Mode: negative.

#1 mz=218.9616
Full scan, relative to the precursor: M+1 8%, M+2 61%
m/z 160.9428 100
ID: Composition C8H5Cl2O3-; not identified further. A better scan would help confirm this. Much of the strong signal is not assigned to this ion. RT 35.7 min. CE 35.

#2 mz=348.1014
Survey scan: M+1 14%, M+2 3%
m/z 207.0431 100, 304.0675 80 = C15H14NO4S- (loss of CH4N2)
ID: [M-H]- of C16H19N3O4S; a weak lead is Ampicillin, CC1(C)SC2C(NC(=O)C(N)c3ccccc3)C(=O)N2C1C(=O)O or something close to it. A better scan would help confirm this. RT 35.7 min. CE 35.
Structure candidates for C16H19N3O4S [M-H]-, most likely first: Ampicillin, CC1(C)SC2C(NC(=O)C(N)c3ccccc3)C(=O)N2C1C(=O)O (56%) | CC1(C)SC2CN(NC(=O)Cc3ccccc3)C(=O)N2C1C(=O)O (3%) | CC1(C(=O)O)CSC2C(NC(=O)C(N)c3ccccc3)C(=O)N2C1 (3%) | not listed (38%)

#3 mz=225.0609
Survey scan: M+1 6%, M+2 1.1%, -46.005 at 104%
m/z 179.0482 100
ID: Best ion formula, uncertain: C7H13O8-. A better scan would help confirm this. Much of the strong signal is not assigned to this ion. RT 35.7 min. CE 35.

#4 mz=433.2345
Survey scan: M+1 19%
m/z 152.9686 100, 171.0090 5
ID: Best ion formula, uncertain: C21H38O7P-. A better scan would help confirm this. Much of the strong signal is not assigned to this ion. RT 35.7 min. CE 35.

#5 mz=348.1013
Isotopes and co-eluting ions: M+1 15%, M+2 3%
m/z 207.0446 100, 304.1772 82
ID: [M-H]- of C16H19N3O4S; a weak lead is Ampicillin, CC1(C)SC2C(NC(=O)C(N)c3ccccc3)C(=O)N2C1C(=O)O or something close to it. A better scan would help confirm this. RT 35.7 min. CE 35.
Structure candidates for C16H19N3O4S [M-H]-, most likely first: Ampicillin, CC1(C)SC2C(NC(=O)C(N)c3ccccc3)C(=O)N2C1C(=O)O (56%) | CC1(C)SC2CN(NC(=O)Cc3ccccc3)C(=O)N2C1C(=O)O (3%) | CC1(C(=O)O)CSC2C(NC(=O)C(N)c3ccccc3)C(=O)N2C1 (3%) | not listed (38%)

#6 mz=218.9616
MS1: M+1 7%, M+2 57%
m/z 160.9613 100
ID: Composition C8H5Cl2O3-; not identified further. Much of the strong signal is not assigned to this ion. RT 35.7 min. CE 35.

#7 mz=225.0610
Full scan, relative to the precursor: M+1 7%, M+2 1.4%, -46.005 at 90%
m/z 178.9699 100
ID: Best ion formula, uncertain: C7H13O8-. A better scan would help confirm this. Much of the strong signal is not assigned to this ion. RT 35.7 min. CE 35.

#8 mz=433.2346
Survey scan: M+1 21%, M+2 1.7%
m/z 153.0195 100 = C7H5O4-, 171.0152 7
ID: A weak lead: LPA 18:2, C21H39O7P, [M-H]-. A better scan would help confirm this. RT 35.7 min. CE 35.

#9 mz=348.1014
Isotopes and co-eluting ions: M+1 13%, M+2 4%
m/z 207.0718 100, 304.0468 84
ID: [M-H]- of C16H19N3O4S; a weak lead is Ampicillin, CC1(C)SC2C(NC(=O)C(N)c3ccccc3)C(=O)N2C1C(=O)O or something close to it. A better scan would help confirm this. RT 35.7 min. CE 35.
Structure candidates for C16H19N3O4S [M-H]-, most likely first: Ampicillin, CC1(C)SC2C(NC(=O)C(N)c3ccccc3)C(=O)N2C1C(=O)O (56%) | CC1(C)SC2CN(NC(=O)Cc3ccccc3)C(=O)N2C1C(=O)O (3%) | CC1(C(=O)O)CSC2C(NC(=O)C(N)c3ccccc3)C(=O)N2C1 (3%) | not listed (38%)

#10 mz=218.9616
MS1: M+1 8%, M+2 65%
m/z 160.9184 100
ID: Composition C8H5Cl2O3-; not identified further. A better scan would help confirm this. Much of the strong signal is not assigned to this ion. RT 35.7 min. CE 35.

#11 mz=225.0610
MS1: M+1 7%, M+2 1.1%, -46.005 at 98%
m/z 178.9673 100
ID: Best ion formula, uncertain: C7H13O8-. A better scan would help confirm this. Much of the strong signal is not assigned to this ion. RT 35.7 min. CE 35.

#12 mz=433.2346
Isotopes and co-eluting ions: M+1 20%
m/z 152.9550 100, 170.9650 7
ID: Best ion formula, uncertain: C21H38O7P-. A better scan would help confirm this. Much of the strong signal is not assigned to this ion. RT 35.7 min. CE 35.

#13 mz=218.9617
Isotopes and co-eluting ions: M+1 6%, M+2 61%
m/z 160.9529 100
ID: Composition C8H5Cl2O3-; not identified further. Much of the strong signal is not assigned to this ion. RT 35.7 min. CE 35.

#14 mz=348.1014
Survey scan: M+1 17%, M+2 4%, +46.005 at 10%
m/z 207.0467 100, 304.0422 83 = C13H10N3O4S- (loss of C3H8)
ID: [M-H]- of C16H19N3O4S; a weak lead is Ampicillin, CC1(C)SC2C(NC(=O)C(N)c3ccccc3)C(=O)N2C1C(=O)O or something close to it. A better scan would help confirm this. RT 35.7 min. CE 35.
Structure candidates for C16H19N3O4S [M-H]-, most likely first: Ampicillin, CC1(C)SC2C(NC(=O)C(N)c3ccccc3)C(=O)N2C1C(=O)O (56%) | CC1(C)SC2CN(NC(=O)Cc3ccccc3)C(=O)N2C1C(=O)O (3%) | CC1(C(=O)O)CSC2C(NC(=O)C(N)c3ccccc3)C(=O)N2C1 (3%) | not listed (38%)

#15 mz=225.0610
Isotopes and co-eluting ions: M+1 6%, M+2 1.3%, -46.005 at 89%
m/z 179.0574 100 = C6H11O6- (loss of CH2O2)
ID: Best ion formula, uncertain: C7H13O8-. A better scan would help confirm this. RT 35.8 min. CE 35.

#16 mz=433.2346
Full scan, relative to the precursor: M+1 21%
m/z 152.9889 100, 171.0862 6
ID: A weak lead: LPA 18:2, C21H39O7P, [M-H]-. A better scan would help confirm this. RT 35.8 min. CE 35.

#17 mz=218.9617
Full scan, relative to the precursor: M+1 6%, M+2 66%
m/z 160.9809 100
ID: Best ion formula, uncertain: C8H5Cl2O3-. Much of the strong signal is not assigned to this ion. RT 35.8 min. CE 35.

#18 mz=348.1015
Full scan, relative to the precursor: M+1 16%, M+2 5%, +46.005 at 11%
m/z 207.0971 100 = C11H15N2S-, 304.0685 83
ID: [M-H]- of C16H19N3O4S; a weak lead is Ampicillin, CC1(C)SC2C(NC(=O)C(N)c3ccccc3)C(=O)N2C1C(=O)O or something close to it. A better scan would help confirm this. RT 35.8 min. CE 35.
Structure candidates for C16H19N3O4S [M-H]-, most likely first: Ampicillin, CC1(C)SC2C(NC(=O)C(N)c3ccccc3)C(=O)N2C1C(=O)O (56%) | CC1(C)SC2CN(NC(=O)Cc3ccccc3)C(=O)N2C1C(=O)O (6%) | Penicillin T, CC1(C)SC2C(NC(=O)Cc3ccc(N)cc3)C(=O)N2C1C(=O)O (6%) | cephradine, CC1=C(C(=O)O)N2C(=O)C(NC(=O)C(N)C3=CCC=CC3)C2SC1 (4%) | not listed (28%)

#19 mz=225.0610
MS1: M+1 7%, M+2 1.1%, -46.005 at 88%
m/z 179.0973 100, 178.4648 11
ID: Best ion formula, uncertain: C7H13O8-. A better scan would help confirm this. Much of the strong signal is not assigned to this ion. RT 35.8 min. CE 35.

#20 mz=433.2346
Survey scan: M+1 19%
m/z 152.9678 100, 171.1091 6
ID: Best ion formula, uncertain: C21H38O7P-. A better scan would help confirm this. Much of the strong signal is not assigned to this ion. RT 35.8 min. CE 35.

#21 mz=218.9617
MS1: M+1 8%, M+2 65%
m/z 160.9578 100 = C6H3Cl2O- (loss of C2H2O2)
ID: Composition C8H5Cl2O3-; not identified further. Class: Benzene and substituted derivatives. A better scan would help confirm this. RT 35.8 min. CE 35.

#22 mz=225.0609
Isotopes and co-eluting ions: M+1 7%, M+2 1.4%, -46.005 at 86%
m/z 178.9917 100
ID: Best ion formula, uncertain: C7H13O8-. A better scan would help confirm this. Much of the strong signal is not assigned to this ion. RT 35.8 min. CE 35.

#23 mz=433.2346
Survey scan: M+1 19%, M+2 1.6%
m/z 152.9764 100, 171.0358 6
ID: Best ion formula, uncertain: C21H38O7P-. A better scan would help confirm this. Much of the strong signal is not assigned to this ion. RT 35.8 min. CE 35.

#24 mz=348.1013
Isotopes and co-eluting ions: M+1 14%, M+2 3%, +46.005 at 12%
m/z 207.0245 100 = C9H7N2O2S-, 304.1404 90
ID: [M-H]- of C16H19N3O4S; a weak lead is Ampicillin, CC1(C)SC2C(NC(=O)C(N)c3ccccc3)C(=O)N2C1C(=O)O or something close to it. A better scan would help confirm this. RT 35.8 min. CE 35.
Structure candidates for C16H19N3O4S [M-H]-, most likely first: Ampicillin, CC1(C)SC2C(NC(=O)C(N)c3ccccc3)C(=O)N2C1C(=O)O (56%) | CC1(C)SC2CN(NC(=O)Cc3ccccc3)C(=O)N2C1C(=O)O (6%) | Penicillin T, CC1(C)SC2C(NC(=O)Cc3ccc(N)cc3)C(=O)N2C1C(=O)O (6%) | cephradine, CC1=C(C(=O)O)N2C(=O)C(NC(=O)C(N)C3=CCC=CC3)C2SC1 (4%) | not listed (28%)

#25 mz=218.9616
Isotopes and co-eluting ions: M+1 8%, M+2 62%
m/z 160.9560 100 = C6H3Cl2O- (loss of C2H2O2)
ID: Composition C8H5Cl2O3-; not identified further. Class: Benzene and substituted derivatives. RT 35.8 min. CE 35.

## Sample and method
Listed for the study as a whole: Jatropha curcas, blank sample
Acquired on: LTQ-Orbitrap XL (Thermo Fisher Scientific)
Run details: dev stage: stage 3; organism: Jatropha curcas; isolate: KDRI2022_SE15_JC0003
Dataset: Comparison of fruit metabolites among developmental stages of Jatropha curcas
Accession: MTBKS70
